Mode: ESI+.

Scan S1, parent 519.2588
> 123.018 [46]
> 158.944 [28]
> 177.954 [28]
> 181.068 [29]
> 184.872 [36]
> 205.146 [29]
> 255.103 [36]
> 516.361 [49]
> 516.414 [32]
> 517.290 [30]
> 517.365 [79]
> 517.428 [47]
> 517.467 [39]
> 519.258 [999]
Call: Ion formula probably C27H34F3N4O3+. This scan alone may not settle the call. RT 447 s.

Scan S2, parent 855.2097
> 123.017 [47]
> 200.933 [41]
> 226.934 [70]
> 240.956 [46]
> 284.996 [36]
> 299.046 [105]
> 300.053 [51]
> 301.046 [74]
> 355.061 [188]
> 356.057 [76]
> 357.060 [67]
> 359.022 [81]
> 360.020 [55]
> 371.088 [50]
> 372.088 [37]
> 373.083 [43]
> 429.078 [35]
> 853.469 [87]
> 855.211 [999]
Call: Ion formula probably C42H40NaO18+. This scan alone may not settle the call. RT 458 s.

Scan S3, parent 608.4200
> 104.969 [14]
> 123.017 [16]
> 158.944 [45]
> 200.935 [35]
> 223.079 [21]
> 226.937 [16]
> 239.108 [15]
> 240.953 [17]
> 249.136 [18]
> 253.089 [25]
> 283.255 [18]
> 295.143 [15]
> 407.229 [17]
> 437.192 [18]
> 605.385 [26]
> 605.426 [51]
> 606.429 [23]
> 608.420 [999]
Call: Ion formula probably C31H64NO6P2+. This scan alone may not settle the call. RT 472 s.

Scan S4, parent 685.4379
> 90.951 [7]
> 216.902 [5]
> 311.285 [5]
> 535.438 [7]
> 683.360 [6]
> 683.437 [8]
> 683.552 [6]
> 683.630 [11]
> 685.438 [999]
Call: The ion is C42H63NaO4P+. This ion alone may not settle the call. RT 478 s.

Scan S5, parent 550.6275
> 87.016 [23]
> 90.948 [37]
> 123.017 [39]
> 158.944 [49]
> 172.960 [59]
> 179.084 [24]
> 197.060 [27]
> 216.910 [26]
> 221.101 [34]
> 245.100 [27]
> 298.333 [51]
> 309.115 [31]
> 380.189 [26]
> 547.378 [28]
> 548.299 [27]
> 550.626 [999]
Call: Reads as inorganic or metal-containing ion. This scan alone may not settle the call. RT 486 s.

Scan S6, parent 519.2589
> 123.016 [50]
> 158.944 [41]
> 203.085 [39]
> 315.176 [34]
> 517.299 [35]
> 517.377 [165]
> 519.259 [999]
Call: Ion formula probably C27H34F3N4O3+. This scan alone may not settle the call. RT 491 s.

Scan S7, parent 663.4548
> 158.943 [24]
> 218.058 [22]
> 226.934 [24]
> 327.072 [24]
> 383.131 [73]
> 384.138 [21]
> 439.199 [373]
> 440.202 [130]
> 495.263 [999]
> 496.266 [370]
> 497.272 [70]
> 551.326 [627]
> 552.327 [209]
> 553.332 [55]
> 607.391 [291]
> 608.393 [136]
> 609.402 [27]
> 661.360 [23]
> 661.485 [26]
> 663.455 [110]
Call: The ion is C42H64O4P+. This scan alone may not settle the call. RT 507 s.

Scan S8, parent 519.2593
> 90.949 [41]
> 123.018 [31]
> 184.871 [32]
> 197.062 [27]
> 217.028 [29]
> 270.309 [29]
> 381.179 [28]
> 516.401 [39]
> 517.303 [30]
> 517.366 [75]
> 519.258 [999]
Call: Ion formula probably C27H34F3N4O3+. This scan alone may not settle the call. RT 512 s.

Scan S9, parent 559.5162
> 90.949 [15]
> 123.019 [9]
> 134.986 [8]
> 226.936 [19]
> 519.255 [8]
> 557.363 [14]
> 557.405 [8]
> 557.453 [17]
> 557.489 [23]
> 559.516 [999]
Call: Reads as inorganic or metal-containing ion. This scan alone may not settle the call. RT 514 s.

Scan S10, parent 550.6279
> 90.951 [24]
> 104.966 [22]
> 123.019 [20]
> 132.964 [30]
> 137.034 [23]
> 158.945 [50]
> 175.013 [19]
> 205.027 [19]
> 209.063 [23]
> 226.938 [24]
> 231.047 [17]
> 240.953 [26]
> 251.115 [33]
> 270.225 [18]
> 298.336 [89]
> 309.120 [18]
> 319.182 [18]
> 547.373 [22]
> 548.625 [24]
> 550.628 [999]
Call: Reads as inorganic or metal-containing ion. This scan alone may not settle the call. RT 518 s.

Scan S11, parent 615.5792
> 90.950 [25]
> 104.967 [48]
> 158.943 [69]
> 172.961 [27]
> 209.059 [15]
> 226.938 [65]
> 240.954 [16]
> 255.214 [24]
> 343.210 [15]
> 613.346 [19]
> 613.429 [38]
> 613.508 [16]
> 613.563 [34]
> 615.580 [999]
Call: Reads as inorganic or metal-containing ion. RT 534 s.

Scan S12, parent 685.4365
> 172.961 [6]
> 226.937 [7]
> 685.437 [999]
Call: Ion formula probably C42H63NaO4P+. This ion alone may not settle the call. RT 535 s.

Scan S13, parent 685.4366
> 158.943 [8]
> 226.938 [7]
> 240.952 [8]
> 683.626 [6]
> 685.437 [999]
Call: Ion formula probably C42H63NaO4P+. This ion alone may not settle the call. RT 537 s.

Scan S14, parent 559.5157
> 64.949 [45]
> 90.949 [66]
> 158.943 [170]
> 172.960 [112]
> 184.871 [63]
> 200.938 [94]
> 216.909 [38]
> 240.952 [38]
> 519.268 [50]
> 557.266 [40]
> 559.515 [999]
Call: Reads as inorganic or metal-containing ion. RT 549 s.

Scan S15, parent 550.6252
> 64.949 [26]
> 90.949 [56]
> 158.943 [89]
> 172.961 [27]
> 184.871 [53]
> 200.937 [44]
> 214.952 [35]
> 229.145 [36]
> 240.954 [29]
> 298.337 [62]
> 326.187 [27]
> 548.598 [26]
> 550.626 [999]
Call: Reads as inorganic or metal-containing ion. RT 551 s.

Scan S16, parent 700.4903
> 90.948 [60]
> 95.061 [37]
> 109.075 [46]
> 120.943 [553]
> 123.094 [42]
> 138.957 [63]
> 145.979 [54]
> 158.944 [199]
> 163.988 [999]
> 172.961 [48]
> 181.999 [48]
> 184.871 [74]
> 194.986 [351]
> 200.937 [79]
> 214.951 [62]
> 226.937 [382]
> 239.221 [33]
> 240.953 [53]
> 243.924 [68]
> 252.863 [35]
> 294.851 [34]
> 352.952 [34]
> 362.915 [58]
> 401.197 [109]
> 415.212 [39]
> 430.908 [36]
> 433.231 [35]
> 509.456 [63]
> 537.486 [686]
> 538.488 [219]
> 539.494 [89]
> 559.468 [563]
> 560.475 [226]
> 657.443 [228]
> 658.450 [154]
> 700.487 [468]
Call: Ion formula probably C36H72NNaO8P+. This scan alone may not settle the call. RT 554 s.

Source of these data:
Organism listed for the study: Skin microbe isolates
MS platform: impact HD
This injection: extract: SPE HLB, 100% MeOH elution; setting: human skin isolate; material: culture extract of skin isolate; medium: TSB
Study: Human Skin Microbiome Isolates
